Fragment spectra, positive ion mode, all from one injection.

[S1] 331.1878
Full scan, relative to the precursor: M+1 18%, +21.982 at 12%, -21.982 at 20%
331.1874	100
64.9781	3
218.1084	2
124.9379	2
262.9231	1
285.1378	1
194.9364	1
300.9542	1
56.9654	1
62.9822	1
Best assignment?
Tentative composition C18H28NaO4+. Another ion of the same compound would help confirm this. It comes off at 6.8 min. CE 40.

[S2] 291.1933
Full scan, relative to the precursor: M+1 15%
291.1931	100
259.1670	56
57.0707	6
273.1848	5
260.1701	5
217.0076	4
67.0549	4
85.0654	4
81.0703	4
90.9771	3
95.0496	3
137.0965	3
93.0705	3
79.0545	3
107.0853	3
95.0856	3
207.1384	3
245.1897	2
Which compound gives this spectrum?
Ranked ion formulas (unconfirmed): C16H28NaO3+ 0.23. Losses from the precursor: CH4O to 259.1670. By mass alone: 137.0965 C9H13O+, 95.0496 C6H7O+, 93.0705 C7H9+, 85.0654 C5H9O+, 81.0703 C6H9+, 67.0549 C5H7+, 57.0707 C4H9+. It comes off at 6.8 min. CE 40.

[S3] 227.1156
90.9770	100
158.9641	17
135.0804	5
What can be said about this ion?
The ion is C12H16N2NaO+. Another ion of the same compound would help confirm this. Much of the strong signal is not assigned to this ion. The spectrum may be mixed. It comes off at 6.8 min. CE 40.

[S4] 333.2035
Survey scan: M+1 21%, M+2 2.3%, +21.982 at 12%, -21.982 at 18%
333.2032	100 <C18H30NaO4+ (precursor)>
315.1931	5 <C18H28NaO3+ loss of H2O>
135.0026	1
300.9779	1
247.1304	1 <C13H20NaO3+ loss of C5H10O>
Which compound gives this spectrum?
Tentative composition C18H30NaO4+. It comes off at 6.8 min. CE 40.

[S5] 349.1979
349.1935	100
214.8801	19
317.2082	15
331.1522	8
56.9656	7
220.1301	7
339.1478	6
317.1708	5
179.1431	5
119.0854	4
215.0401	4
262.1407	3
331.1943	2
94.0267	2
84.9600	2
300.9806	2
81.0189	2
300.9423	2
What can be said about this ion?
By mass alone: 119.0854 C9H11+. The spectrum may be mixed. It comes off at 6.8 min. CE 40.

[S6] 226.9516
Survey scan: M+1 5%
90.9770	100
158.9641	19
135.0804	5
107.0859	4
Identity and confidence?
Probably not a sample metabolite as such: salt cluster ion, C3H3O6Na4+. It comes off at 6.8 min. CE 40.

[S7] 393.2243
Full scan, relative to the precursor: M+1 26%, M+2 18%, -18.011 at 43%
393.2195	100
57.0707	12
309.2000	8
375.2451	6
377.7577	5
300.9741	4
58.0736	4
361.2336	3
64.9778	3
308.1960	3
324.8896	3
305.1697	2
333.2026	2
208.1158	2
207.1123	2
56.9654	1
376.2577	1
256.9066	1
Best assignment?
By mass alone: 57.0707 C4H9+. It comes off at 6.8 min. CE 40.

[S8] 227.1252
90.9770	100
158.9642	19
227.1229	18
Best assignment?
Tentative composition C10H20NaO4+. This spectrum alone may not be enough to confirm it. Much of the strong signal is not assigned to this ion. The spectrum may be mixed. It comes off at 6.8 min. CE 40.

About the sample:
Organism: Triticum aestivum
Acquired on: Thermo Q Exactive HF-X Orbitrap
Method: positive polarity, C18
Strain: Zhengmai 7698
Material: grain
Extract: 80% methanol
Sample: cultivar: ZM7698; chromatography: Reversed phase; Thermo Hypersil GOLD C18 (100 x 2.1mm, 1.9um)
Project: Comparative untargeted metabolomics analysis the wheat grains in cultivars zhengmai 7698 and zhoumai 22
